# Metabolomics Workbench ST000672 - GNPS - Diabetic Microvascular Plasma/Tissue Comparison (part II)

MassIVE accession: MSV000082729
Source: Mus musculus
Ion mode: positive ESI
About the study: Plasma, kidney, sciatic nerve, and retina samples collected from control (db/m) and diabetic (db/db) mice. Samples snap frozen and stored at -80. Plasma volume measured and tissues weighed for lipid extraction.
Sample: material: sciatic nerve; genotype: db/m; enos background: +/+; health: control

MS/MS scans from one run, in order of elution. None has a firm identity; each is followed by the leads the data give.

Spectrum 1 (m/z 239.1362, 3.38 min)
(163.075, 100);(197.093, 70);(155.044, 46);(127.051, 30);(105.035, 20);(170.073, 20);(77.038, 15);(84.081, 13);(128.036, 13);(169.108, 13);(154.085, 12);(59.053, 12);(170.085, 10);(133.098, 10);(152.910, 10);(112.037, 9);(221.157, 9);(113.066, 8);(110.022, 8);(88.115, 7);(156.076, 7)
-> By mass alone: 169.108 C7H13N4O+, 84.081 C5H10N+.

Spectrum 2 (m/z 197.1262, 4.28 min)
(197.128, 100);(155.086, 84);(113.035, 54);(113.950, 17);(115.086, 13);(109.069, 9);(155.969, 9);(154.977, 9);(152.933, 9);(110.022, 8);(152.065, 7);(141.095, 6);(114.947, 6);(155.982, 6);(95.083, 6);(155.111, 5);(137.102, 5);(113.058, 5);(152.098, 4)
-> Best ion formula, uncertain: C10H17N2O2+. A better scan would help confirm this.

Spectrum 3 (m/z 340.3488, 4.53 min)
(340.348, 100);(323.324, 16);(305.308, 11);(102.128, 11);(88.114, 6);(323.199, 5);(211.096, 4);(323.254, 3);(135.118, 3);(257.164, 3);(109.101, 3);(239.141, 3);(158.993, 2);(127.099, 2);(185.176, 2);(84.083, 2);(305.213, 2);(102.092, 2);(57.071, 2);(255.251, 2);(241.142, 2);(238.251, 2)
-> Neutral losses: NH3 to 323.324. By mass alone: 135.118 C10H15+, 109.101 C8H13+, 102.128 C6H16N+, 102.092 C5H12NO+, 57.071 C4H9+.

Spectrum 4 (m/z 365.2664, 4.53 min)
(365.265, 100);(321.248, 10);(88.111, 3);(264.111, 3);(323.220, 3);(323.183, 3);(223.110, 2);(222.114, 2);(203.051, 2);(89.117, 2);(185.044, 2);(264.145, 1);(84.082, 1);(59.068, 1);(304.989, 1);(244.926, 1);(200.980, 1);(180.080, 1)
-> Neutral losses: C3H6 to 323.220. By mass alone: 88.111 C5H14N+.

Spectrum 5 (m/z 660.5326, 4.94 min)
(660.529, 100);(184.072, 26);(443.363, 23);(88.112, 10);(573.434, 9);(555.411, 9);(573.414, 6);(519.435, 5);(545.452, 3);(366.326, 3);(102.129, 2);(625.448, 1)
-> By mass alone: 102.129 C6H16N+, 88.112 C5H14N+.

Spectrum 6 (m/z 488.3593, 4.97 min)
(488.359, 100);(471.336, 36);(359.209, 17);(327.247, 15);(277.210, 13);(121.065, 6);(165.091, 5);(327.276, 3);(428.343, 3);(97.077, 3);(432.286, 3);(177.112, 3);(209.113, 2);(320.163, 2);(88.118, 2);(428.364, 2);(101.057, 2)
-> Neutral losses: NH3 to 471.336. By mass alone: 121.065 C8H9O+.

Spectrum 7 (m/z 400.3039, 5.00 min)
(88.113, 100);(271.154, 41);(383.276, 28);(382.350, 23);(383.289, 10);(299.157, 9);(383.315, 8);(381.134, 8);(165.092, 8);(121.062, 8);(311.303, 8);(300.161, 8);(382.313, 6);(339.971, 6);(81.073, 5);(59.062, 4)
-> Best ion formula, uncertain: C22H42NO5+. A better scan would help confirm this.
Annotated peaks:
- 271.154 = C14H23O5+

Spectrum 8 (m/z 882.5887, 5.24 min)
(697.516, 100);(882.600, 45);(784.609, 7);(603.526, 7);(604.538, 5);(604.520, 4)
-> Likely the lipid Hex2Cer 34:2;O2 (C46H85NO13, [M+Na]+). This ion alone may not settle the call.
Annotated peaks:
- 697.516 = C39H71NO9+•
- 882.600 = precursor

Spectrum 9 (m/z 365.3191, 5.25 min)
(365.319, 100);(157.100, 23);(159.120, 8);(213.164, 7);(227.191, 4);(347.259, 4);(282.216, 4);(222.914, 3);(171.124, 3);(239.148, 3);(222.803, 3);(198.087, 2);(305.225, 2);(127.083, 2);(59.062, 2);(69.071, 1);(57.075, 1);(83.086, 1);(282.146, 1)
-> Best ion formula, uncertain: C27H41+. A better scan would help confirm this.

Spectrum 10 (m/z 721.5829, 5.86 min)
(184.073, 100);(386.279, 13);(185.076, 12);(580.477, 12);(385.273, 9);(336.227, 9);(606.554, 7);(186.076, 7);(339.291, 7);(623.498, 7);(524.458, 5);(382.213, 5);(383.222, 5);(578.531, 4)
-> A weak lead: PC O-31:1, C39H78NO7P, [M+NH4]+.
Annotated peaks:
- 184.073 = C5H15NO4P+
- 382.213 = C20H33NO4P+
- 386.279 = C21H41NO3P+
- 623.498 = C34H72O7P+ loss of C5H10N2

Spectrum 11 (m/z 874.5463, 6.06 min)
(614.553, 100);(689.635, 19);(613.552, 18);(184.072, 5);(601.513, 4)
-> Likely the lipid SHexCer 38:1;O2 (C44H85NO11S, [M+K]+). This ion alone may not settle the call.
Annotated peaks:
- 184.072 = C7H15KNO2+
- 613.552 = C41H73O3+
- 614.553 = C37H76NO3S+

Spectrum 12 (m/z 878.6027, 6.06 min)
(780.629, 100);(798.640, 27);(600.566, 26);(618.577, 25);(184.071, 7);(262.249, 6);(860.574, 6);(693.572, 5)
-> Neutral losses: HPO3 to 798.640, H3PO4 to 780.629.

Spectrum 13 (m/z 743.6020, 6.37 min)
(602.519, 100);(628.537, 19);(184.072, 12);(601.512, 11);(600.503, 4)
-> Likely the lipid SM 37:2;O2 (C42H83N2O6P, [M+H]+). A better scan would help confirm this.
Annotated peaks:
- 184.072 = C5H15NO4P+

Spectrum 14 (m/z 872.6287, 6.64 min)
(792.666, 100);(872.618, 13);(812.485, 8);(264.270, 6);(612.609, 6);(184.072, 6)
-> Best ion formula, uncertain: C48H90NO10S+. This ion alone may not settle the call.
Annotated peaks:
- 264.270 = C18H34N+
- 792.666 = C48H90NO7+ loss of SO3
- 872.618 = precursor

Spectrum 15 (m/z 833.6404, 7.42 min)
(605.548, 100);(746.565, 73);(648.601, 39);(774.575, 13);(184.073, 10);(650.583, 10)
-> Best ion formula, uncertain: C47H91N2NaO6P+.

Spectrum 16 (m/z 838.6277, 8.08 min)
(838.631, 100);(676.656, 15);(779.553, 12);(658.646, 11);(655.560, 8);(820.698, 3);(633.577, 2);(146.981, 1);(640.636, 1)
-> Likely the lipid PC 38:1 (C46H90NO8P, [M+Na]+).
Annotated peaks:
- 146.981 = C2H5NaO4P+
- 779.553 = C43H81NaO8P+ loss of C3H9N
- 838.631 = precursor

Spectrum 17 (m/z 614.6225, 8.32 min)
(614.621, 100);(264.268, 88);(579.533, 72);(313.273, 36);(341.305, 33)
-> Composition C42H80NO+; not identified further. This ion alone may not settle the call.

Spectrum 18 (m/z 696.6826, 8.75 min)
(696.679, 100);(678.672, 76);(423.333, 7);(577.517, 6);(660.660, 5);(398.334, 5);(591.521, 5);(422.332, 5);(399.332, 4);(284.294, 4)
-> Neutral losses: H2O to 678.672. Tentative formulas, best first: C44H90NO4+ (32% of fragment height). If right, neutral C44H89NO4, [M+H]+. If C44H90NO4+: assigned ions: 678.672 C44H88NO3+, 284.294 C18H38NO+.

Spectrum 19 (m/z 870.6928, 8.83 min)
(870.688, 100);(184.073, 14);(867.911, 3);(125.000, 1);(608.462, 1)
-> Likely the lipid PC 42:2 (C50H96NO8P, [M+H]+).
Annotated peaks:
- 125.000 = C2H6O4P+
- 184.073 = C5H15NO4P+
- 608.462 = C32H67NO7P+
- 870.688 = precursor

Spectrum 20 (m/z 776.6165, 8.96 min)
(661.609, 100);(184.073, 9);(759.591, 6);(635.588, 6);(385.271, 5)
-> Best ion formula, uncertain: C43H87NO8P+.
Annotated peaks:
- 184.073 = C5H15NO4P+
- 759.591 = C43H84O8P+ loss of NH3

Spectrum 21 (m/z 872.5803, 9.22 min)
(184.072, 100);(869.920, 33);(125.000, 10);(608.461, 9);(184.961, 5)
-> Likely the lipid PC 42:9;O (C50H82NO9P, [M+H]+).
Annotated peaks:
- 125.000 = C2H6O4P+
- 184.072 = C5H15NO4P+

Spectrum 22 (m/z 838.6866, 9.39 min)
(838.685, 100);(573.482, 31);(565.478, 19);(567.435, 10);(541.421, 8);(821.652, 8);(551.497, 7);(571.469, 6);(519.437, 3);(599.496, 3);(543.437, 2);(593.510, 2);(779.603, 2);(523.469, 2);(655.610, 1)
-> Composition C53H92NO6+; not identified further. A better scan would help confirm this.
